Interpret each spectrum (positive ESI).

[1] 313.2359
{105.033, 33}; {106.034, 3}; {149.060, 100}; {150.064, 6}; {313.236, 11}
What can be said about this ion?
Ranked ion formulas (unconfirmed): C16H34NaO4+ (82% of fragment height). Elutes at 393 s.

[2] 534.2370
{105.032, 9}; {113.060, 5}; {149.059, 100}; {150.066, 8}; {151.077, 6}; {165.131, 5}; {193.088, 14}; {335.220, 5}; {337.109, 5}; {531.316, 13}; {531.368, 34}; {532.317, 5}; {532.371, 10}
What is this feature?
Likely formula C27H32O10 ([M+NH4]+, ion C27H36NO10+). Class: Benzene and substituted derivatives. This scan alone may not settle the call. Elutes at 392 s.
Ranked candidates for C27H32O10 [M+NH4]+: O=C(CCCC(=O)OCCOCCOC(=O)c1ccccc1)OCCOCCOC(=O)c1ccccc1 (in silico) (0.13) | CC(CC(=O)OCCOCCOC(=O)c1ccccc1)C(=O)OCCOCCOC(=O)c1ccccc1 (in silico) (0.03) | something else (0.84)
Peak formulas, by exact mass: 105.032 = C7H5O+ | 113.060 = C6H9O2+ | 149.059 = C9H9O2+ | 151.077 = C9H11O2+ | 193.088 = C11H13O3+ | 335.220 = C20H31O4+

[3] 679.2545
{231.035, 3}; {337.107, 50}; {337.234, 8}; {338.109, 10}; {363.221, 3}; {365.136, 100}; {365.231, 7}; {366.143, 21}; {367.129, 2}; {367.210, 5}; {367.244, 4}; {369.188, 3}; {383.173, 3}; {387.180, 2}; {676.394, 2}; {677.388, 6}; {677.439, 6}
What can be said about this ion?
Likely formula C19H20O5 ([2M+Na]+, ion C38H40NaO10+). This ion alone may not settle the call. Elutes at 375 s.

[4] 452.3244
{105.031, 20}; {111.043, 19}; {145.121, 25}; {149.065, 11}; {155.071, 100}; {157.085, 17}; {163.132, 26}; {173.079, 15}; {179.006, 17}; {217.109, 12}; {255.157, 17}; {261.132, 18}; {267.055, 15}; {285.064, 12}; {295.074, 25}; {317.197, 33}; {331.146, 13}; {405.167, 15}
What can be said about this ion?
[M+NH4]+ of C22H42O8; probably Bis[2-(2-butoxyethoxy)ethyl] hexandioate, CCCCOCCOCCOC(=O)CCCCC(=O)OCCOCCOCCCC or a near isomer. Elutes at 399 s.

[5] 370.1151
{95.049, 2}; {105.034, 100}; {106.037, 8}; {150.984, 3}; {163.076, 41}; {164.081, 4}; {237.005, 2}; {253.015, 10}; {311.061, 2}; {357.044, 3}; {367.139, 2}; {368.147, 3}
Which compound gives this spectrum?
Not annotated. Elutes at 405 s.

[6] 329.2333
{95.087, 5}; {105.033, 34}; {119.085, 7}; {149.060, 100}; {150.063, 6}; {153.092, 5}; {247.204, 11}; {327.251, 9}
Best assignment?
Ion formula probably C18H33O5+. This ion alone may not settle the call. Elutes at 345 s.
Peak formulas, by exact mass: 95.087 = C7H11+ | 105.033 = C7H5O+ | 119.085 = C9H11+ | 149.060 = C9H9O2+ | 153.092 = C9H13O2+ | 247.204 = C17H27O+

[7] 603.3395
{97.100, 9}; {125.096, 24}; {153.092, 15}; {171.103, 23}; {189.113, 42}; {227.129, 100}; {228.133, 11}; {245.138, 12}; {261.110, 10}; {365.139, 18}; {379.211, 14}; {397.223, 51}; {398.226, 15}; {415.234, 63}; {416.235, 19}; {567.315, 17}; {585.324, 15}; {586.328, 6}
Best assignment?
Ion formula probably C30H51O12+. Elutes at 348 s.
Peak formulas, by exact mass: 97.100 = C7H13+ | 125.096 = C8H13O+ | 153.092 = C9H13O2+ | 171.103 = C9H15O3+ | 189.113 = C9H17O4+ | 227.129 = C12H19O4+ | 245.138 = C12H21O5+ | 261.110 = C15H17O4+ | 379.211 = C21H31O6+ | 397.223 = C21H33O7+ | 415.234 = C21H35O8+ | 567.315 = C30H47O10+ | 585.324 = C30H49O11+

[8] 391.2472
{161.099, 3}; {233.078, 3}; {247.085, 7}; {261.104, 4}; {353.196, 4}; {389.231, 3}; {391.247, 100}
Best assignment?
Ion formula probably C23H35O5+. This scan alone may not settle the call. Elutes at 378 s.

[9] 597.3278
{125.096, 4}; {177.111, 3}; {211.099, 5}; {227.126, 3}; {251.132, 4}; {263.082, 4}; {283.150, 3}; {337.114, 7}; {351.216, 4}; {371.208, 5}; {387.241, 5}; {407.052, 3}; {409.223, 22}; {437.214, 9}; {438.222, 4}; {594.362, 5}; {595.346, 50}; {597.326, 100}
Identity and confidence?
Ion formula C29H50NaO11+; adduct and structure open. This scan alone may not settle the call. Elutes at 344 s.

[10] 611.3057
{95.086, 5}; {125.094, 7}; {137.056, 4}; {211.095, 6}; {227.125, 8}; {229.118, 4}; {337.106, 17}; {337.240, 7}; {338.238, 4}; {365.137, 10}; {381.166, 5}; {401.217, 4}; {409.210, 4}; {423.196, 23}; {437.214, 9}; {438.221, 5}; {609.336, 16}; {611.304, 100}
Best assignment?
Ion formula probably C29H48NaO12+. Elutes at 339 s.
Peak formulas, by exact mass: 95.086 = C7H11+ | 125.094 = C6H14NaO+ | 137.056 = C6H10NaO2+ | 227.125 = C10H20NaO4+ | 229.118 = C13H18NaO2+ | 409.210 = C18H33O10+ | 423.196 = C20H32NaO8+ | 611.304 = C29H48NaO12+ precursor

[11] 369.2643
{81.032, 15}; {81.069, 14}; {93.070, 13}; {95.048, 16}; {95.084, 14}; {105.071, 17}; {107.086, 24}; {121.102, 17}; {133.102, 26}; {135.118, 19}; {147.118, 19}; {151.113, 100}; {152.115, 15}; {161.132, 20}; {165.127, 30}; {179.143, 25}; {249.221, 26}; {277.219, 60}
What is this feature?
Likely the lipid MG 18:3;O (C21H36O5, [M+H]+). Elutes at 383 s.
Peak formulas, by exact mass: 81.032 = C5H5O+ | 81.069 = C6H9+ | 93.070 = C7H9+ | 95.048 = C6H7O+ | 105.071 = C8H9+ | 107.086 = C8H11+ | 121.102 = C9H13+ | 133.102 = C10H13+ | 135.118 = C10H15+ | 147.118 = C11H15+ | 151.113 = C10H15O+ | 161.132 = C12H17+ | 165.127 = C11H17O+ | 179.143 = C12H19O+ | 249.221 = C17H29O+ | 277.219 = C18H29O2+

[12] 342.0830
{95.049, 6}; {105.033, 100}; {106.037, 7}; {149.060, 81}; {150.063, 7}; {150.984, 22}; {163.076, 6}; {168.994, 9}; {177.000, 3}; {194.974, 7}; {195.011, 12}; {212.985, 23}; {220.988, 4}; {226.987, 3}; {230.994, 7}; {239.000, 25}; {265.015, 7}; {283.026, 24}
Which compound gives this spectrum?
Likely calcium adduct ion: CaC17H19N2OCl+. Elutes at 360 s.

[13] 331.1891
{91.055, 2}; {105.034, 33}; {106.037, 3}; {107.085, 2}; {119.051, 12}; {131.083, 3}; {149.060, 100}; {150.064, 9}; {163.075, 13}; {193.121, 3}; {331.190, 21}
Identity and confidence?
[M+Na]+ of C18H28O4; best candidate, uncertain: 2-(2-heptoxyethoxy)ethyl benzoate, CCCCCCCOCCOCCOC(=O)c1ccccc1. Elutes at 383 s.
Ranked candidates for C18H28O4 [M+Na]+: 2-(2-heptoxyethoxy)ethyl benzoate, CCCCCCCOCCOCCOC(=O)c1ccccc1 (0.58) | something else (0.42)
Peak formulas, by exact mass: 105.034 = C7H5O+ | 119.051 = C8H7O+ | 149.060 = C9H9O2+ | 163.075 = C10H11O2+ | 331.190 = C18H28NaO4+ precursor

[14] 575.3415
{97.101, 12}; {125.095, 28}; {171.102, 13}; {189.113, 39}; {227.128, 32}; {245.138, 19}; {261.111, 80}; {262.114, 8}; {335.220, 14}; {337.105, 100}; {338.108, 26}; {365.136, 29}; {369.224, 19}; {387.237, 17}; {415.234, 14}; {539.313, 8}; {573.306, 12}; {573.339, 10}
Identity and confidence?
Ion formula probably C29H51O11+. Elutes at 345 s.
Peak formulas, by exact mass: 97.101 = C7H13+ | 125.095 = C8H13O+ | 171.102 = C9H15O3+ | 189.113 = C9H17O4+ | 227.128 = C12H19O4+ | 245.138 = C12H21O5+ | 261.111 = C15H17O4+ | 335.220 = C20H31O4+ | 369.224 = C20H33O6+ | 387.237 = C20H35O7+ | 415.234 = C21H35O8+

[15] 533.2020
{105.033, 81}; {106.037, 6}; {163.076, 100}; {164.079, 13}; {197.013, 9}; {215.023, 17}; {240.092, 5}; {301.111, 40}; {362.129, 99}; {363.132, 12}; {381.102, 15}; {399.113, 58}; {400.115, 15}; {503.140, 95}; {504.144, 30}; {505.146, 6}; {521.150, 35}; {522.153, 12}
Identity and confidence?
Ion formula probably C26H26FN8O4+. The call may need more than this one scan. Elutes at 404 s.
Ranked candidates for C26H25FN8O4 [M+H]+: C#CCN(Cc1cc2c(=O)[nH]c(C)nc2cc1C)c1ccc(C(=O)NC(CCc2nn[nH]n2)C(=O)O)c(F)c1 (0.50) | something else (0.50)

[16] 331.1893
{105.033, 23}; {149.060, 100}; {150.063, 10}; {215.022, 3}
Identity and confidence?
[M+Na]+ of C18H28O4; best candidate, uncertain: 2-(2-heptoxyethoxy)ethyl benzoate, CCCCCCCOCCOCCOC(=O)c1ccccc1. Elutes at 357 s.
Ranked candidates for C18H28O4 [M+Na]+: 2-(2-heptoxyethoxy)ethyl benzoate, CCCCCCCOCCOCCOC(=O)c1ccccc1 (0.58) | something else (0.42)
Peak formulas, by exact mass: 105.033 = C7H5O+ | 149.060 = C9H9O2+

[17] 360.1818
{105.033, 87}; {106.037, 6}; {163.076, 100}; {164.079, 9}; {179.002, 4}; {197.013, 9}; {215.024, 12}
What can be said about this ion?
[M+NH4]+ of C20H22O5; best candidate, uncertain: Di(propylene glycol) dibenzoate, CC(COCC(C)OC(=O)c1ccccc1)OC(=O)c1ccccc1. Class: Benzene and substituted derivatives. Elutes at 404 s.
Ranked candidates for C20H22O5 [M+NH4]+: Di(propylene glycol) dibenzoate, CC(COCC(C)OC(=O)c1ccccc1)OC(=O)c1ccccc1 (0.62) | 2-(2-benzoyloxypropoxy)propyl benzoate, CC(COC(=O)c1ccccc1)OCC(C)OC(=O)c1ccccc1 (0.14) | 2-(1-benzoyloxypropan-2-yloxy)propyl benzoate, CC(COC(=O)c1ccccc1)OC(C)COC(=O)c1ccccc1 (0.06) | 3-(3-benzoyloxypropoxy)propyl benzoate, O=C(OCCCOCCCOC(=O)c1ccccc1)c1ccccc1 (0.04) | something else (0.14)
Peak formulas, by exact mass: 105.033 = C7H5O+ | 163.076 = C10H11O2+

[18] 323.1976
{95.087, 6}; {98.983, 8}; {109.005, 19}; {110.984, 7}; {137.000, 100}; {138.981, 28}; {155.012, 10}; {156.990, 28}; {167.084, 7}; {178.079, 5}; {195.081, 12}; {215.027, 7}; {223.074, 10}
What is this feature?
Ion formula probably C15H32O5P+. Class: Organic phosphonic acids and derivatives. Elutes at 390 s.
Ranked candidates for C15H31O5P [M+H]+: butyl 3-dibutoxyphosphorylpropanoate, CCCCOC(=O)CCP(=O)(OCCCC)OCCCC (0.35) | butyl 2-dibutoxyphosphorylpropanoate, CCCCOC(=O)C(C)P(=O)(OCCCC)OCCCC (0.07) | something else (0.58)
Peak formulas, by exact mass: 95.087 = C7H11+ | 98.983 = H4O4P+ | 109.005 = C2H6O3P+ | 110.984 = CH4O4P+ | 137.000 = C3H6O4P+ | 138.981 = C2H4O5P+ | 223.074 = C8H16O5P+

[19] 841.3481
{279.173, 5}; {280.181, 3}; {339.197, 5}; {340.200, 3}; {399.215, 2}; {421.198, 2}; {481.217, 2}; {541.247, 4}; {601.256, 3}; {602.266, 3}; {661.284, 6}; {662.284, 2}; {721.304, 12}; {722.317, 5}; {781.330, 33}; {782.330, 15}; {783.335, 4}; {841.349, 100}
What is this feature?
Precursor loses C2H4O2 to 781.330, C6H12O6 to 661.284. Elutes at 342 s.

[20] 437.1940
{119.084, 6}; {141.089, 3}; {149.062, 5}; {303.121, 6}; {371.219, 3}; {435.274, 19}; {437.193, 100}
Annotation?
Ion formula probably C24H30NaO6+. This scan alone may not settle the call. Elutes at 347 s.

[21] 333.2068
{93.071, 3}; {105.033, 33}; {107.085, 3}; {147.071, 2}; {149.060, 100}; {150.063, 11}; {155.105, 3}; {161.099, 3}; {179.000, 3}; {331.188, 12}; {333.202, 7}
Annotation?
Ion formula probably C18H30NaO4+. This ion alone may not settle the call. Elutes at 355 s.
Peak formulas, by exact mass: 149.060 = C9H9O2+ | 333.202 = C18H30NaO4+ precursor

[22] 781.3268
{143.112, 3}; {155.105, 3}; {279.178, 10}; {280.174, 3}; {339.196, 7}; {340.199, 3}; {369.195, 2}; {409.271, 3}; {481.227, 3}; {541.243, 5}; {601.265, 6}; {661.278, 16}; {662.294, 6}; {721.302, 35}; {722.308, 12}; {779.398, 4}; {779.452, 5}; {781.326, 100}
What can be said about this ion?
Likely formula C36H54O17 ([M+Na]+, ion C36H54NaO17+). Elutes at 340 s.
Peak formulas, by exact mass: 155.105 = C7H16NaO2+ | 279.178 = C13H27O6+ | 369.195 = C19H29O7+ | 601.265 = C30H42NaO11+ | 721.302 = C34H50NaO15+ | 781.326 = C36H54NaO17+ precursor

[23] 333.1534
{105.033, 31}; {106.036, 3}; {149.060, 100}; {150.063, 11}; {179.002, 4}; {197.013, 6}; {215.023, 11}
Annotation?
[M+NH4]+ of C18H18O5; best candidate, uncertain: Diethylene glycol dibenzoate, O=C(OCCOCCOC(=O)c1ccccc1)c1ccccc1. What was isolated is the M+1 isotope of that ion. Elutes at 361 s.

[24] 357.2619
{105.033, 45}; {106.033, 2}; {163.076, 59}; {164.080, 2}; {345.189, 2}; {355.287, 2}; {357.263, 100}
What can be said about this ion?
Ranked ion formulas (unconfirmed): C20H37O5+ (71% of fragment height). Elutes at 393 s.

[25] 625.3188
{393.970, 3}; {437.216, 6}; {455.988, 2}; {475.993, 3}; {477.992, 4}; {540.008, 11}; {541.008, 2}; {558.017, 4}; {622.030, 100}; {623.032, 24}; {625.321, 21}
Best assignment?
Ion formula probably C30H50NaO12+. This scan alone may not settle the call. Much of the strong signal is not assigned to this ion. Elutes at 349 s.

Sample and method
Organism or sample type: Homo sapiens
Acquired on: maXis
Preparation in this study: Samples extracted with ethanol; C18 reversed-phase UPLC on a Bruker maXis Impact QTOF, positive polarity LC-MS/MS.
Method: C18 RP-UPLC maXis Impact positive mode
Material: skin swab
Clinical group: healthy late preterm infant
Accession: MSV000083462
